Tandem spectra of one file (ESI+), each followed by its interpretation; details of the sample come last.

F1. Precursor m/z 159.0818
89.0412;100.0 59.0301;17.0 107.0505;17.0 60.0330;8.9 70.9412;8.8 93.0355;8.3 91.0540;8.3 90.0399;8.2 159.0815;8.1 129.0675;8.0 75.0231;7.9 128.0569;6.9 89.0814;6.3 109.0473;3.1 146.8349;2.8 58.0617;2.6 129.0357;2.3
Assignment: Fragments with one fitting formula: 91.0540 C7H7+. Candidate ion formulas, none certain: C8H15OS+ (score 0.24, explains 39%). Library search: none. Retention time: 22.9 min.

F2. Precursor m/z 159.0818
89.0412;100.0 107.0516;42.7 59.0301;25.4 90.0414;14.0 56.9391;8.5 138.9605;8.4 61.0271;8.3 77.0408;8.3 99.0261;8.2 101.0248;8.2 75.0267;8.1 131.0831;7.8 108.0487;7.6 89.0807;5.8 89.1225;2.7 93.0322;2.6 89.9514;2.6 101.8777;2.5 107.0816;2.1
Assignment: Candidate ion formulas, none certain: C8H15OS+ (score 0.37, explains 40%). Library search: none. Retention time: 22.8 min.

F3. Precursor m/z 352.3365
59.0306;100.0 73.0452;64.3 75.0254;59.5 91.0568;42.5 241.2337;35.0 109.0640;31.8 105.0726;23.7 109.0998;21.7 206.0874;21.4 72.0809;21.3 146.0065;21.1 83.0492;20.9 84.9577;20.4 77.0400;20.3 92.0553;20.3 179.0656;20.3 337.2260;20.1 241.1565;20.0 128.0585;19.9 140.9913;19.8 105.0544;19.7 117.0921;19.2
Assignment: Fragments with one fitting formula: 109.0998 C8H13+, 105.0544 C4H9O3+, 83.0492 C5H7O+, 72.0809 C4H10N+. No confident formula. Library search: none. Retention time: 23.0 min.

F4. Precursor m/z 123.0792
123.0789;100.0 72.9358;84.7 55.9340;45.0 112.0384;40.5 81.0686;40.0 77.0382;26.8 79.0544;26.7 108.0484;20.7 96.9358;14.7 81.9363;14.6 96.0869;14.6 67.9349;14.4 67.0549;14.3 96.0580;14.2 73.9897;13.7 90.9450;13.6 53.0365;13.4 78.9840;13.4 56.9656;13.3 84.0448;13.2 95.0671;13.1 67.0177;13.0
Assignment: Ion formula probably C8H11O+. Some main peaks are unassigned, so the spectrum may be mixed. Retention time: 22.9 min.

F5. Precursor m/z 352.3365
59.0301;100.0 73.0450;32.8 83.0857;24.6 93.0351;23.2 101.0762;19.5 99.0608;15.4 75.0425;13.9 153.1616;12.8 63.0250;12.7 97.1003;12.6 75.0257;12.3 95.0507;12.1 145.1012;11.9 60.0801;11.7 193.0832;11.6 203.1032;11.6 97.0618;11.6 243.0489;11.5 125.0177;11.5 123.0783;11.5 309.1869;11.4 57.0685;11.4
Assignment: Fragments with one fitting formula: 97.1003 C7H13+, 83.0857 C6H11+, 75.0425 C3H7O2+, 60.0801 C3H10N+, 57.0685 C4H9+. No confident formula. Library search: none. Retention time: 23.0 min.

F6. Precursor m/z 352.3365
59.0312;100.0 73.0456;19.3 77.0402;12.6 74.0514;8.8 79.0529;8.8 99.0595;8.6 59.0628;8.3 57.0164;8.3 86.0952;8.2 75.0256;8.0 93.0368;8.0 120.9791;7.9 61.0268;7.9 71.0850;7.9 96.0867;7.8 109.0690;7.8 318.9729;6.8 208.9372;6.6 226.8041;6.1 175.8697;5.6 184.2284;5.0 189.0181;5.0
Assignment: Fragments with one fitting formula: 86.0952 C5H12N+, 79.0529 C6H7+, 71.0850 C5H11+. No confident formula. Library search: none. Retention time: 23.0 min.

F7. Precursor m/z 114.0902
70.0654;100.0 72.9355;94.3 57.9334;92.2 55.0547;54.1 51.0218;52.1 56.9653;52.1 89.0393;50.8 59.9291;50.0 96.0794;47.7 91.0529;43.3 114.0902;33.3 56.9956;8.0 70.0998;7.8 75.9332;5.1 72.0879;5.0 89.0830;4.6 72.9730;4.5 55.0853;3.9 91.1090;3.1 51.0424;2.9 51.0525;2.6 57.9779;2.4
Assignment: Ion C6H12NO+, likely [M+H]+ of C6H11NO; structure open. Some main peaks are unassigned, so the spectrum may be mixed. Retention time: 22.8 min.

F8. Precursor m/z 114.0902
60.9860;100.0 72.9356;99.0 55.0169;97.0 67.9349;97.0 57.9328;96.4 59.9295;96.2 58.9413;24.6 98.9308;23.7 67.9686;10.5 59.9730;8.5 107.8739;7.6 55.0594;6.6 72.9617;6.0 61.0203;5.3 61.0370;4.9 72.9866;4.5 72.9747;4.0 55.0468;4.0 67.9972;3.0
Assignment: Ion formula probably C6H12NO+. Some main peaks are unassigned, so the spectrum may be mixed. Retention time: 23.0 min.

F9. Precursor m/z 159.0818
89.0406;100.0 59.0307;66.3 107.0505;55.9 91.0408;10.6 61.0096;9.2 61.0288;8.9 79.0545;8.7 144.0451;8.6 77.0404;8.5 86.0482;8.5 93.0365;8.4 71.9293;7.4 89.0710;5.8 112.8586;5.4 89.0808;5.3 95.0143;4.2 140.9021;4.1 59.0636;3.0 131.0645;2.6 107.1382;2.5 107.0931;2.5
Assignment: Fragments with one fitting formula: 79.0545 C6H7+. No confident formula. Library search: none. Retention time: 22.8 min.

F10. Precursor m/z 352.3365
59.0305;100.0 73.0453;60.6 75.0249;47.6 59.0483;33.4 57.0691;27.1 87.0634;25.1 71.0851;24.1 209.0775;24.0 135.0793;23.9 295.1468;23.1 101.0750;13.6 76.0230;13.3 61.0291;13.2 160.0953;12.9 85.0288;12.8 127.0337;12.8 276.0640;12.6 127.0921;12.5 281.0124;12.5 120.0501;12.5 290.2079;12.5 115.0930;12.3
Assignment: Fragments with one fitting formula: 71.0851 C5H11+, 59.0483 C3H7O+, 57.0691 C4H9+. No confident formula. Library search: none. Retention time: 22.7 min.

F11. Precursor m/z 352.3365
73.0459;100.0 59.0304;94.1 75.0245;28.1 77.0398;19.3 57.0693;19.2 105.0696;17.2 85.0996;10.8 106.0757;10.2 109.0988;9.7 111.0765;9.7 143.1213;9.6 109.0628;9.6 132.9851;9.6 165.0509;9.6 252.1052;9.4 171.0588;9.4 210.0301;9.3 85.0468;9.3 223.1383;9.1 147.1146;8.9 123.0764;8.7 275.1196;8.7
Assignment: Fragments with one fitting formula: 105.0696 C8H9+, 85.0996 C6H13+, 57.0693 C4H9+. No confident formula. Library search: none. Retention time: 22.9 min.

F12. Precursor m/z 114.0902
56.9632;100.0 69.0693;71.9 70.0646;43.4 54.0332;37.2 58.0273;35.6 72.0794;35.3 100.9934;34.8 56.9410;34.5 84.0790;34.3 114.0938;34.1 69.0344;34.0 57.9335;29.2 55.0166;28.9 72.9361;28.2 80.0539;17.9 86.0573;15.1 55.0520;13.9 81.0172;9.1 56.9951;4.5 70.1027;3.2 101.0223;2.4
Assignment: Ion C6H12NO+, likely [M+H]+ of C6H11NO; structure open. Retention time: 23.1 min.

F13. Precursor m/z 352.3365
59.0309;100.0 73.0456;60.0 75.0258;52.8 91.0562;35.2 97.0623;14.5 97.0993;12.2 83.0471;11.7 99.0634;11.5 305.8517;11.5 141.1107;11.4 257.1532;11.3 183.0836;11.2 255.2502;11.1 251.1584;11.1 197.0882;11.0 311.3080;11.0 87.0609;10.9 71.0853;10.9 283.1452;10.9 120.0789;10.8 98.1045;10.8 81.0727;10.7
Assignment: Fragments with one fitting formula: 97.0993 C7H13+, 71.0853 C5H11+. No confident formula. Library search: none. Retention time: 22.8 min.

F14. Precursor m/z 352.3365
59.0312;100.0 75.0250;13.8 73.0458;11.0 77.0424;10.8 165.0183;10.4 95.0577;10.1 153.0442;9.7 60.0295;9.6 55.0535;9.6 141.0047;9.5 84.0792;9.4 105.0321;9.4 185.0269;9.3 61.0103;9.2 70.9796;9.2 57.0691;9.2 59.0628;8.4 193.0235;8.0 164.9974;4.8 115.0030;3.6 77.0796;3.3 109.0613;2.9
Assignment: Fragments with one fitting formula: 84.0792 C5H10N+, 57.0691 C4H9+, 55.0535 C4H7+. No confident formula. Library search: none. Retention time: 23.0 min.

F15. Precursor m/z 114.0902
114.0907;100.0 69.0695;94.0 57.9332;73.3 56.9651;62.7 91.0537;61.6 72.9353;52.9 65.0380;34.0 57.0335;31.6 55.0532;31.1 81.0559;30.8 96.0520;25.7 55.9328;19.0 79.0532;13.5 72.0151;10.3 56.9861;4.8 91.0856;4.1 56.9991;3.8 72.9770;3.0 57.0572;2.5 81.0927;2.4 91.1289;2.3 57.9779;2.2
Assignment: Ion C6H12NO+, likely [M+H]+ of C6H11NO; structure open. Retention time: 23.0 min.

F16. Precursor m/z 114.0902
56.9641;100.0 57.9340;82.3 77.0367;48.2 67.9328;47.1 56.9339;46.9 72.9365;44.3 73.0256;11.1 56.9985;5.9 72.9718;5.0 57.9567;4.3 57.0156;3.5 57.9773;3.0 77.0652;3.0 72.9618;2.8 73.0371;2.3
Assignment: Ion formula C6H12NO+; adduct and structure open. Some main peaks are unassigned, so the spectrum may be mixed. Retention time: 22.7 min.

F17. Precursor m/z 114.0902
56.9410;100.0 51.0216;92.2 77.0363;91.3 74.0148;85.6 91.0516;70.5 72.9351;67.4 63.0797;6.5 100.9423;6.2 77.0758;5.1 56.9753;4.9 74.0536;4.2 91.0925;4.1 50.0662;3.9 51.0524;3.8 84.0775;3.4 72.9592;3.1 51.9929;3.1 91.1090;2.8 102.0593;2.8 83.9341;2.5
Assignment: Ion formula probably C6H12NO+. Some main peaks are unassigned, so the spectrum may be mixed. Retention time: 23.1 min.

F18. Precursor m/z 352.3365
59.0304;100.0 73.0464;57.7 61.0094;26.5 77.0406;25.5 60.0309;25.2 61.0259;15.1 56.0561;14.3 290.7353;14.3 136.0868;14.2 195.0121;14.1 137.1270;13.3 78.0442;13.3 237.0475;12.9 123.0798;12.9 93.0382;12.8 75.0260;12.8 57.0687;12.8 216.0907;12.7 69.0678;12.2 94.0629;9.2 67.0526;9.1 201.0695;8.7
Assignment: Fragments with one fitting formula: 123.0798 C8H11O+, 57.0687 C4H9+. No confident formula. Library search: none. Retention time: 22.9 min.

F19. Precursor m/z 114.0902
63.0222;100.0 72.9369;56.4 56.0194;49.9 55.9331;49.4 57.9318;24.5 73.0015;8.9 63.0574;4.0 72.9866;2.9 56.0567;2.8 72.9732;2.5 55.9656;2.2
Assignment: Ion formula probably C6H12NO+. Some main peaks are unassigned, so the spectrum may be mixed. Retention time: 22.8 min.

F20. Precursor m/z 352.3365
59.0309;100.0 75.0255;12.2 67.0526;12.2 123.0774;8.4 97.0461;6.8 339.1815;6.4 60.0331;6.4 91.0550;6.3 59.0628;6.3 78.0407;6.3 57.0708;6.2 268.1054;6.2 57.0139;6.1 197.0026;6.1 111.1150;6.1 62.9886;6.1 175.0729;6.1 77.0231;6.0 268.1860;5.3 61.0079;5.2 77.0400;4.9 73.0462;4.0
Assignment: Fragments with one fitting formula: 111.1150 C8H15+, 77.0231 C2H5O3+. No confident formula. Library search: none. Retention time: 22.7 min.

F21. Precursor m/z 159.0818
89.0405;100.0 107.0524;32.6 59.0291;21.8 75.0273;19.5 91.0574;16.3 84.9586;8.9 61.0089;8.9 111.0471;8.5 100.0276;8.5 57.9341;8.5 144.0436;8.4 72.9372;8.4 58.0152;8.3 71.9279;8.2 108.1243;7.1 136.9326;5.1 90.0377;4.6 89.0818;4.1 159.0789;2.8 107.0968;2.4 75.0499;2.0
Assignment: Candidate ion formulas, none certain: C8H15OS+ (score 0.13, explains 29%). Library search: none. Retention time: 22.7 min.

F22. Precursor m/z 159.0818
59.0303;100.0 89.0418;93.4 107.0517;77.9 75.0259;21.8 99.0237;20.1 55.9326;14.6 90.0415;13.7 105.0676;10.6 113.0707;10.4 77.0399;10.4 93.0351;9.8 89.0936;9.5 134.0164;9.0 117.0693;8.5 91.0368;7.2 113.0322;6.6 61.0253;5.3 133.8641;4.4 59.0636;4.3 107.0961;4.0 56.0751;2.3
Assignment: Fragments with one fitting formula: 117.0693 C9H9+. No confident formula. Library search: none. Retention time: 23.0 min.

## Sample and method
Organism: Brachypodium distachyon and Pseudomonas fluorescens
MS platform: 6520 Quadrupole Time-of-Flight LC/MS
Study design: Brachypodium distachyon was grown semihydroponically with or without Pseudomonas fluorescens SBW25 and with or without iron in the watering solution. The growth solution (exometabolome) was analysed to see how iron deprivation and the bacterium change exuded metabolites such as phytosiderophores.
Material: plant growth solution
Strain: Bd21 and SBW25
Project: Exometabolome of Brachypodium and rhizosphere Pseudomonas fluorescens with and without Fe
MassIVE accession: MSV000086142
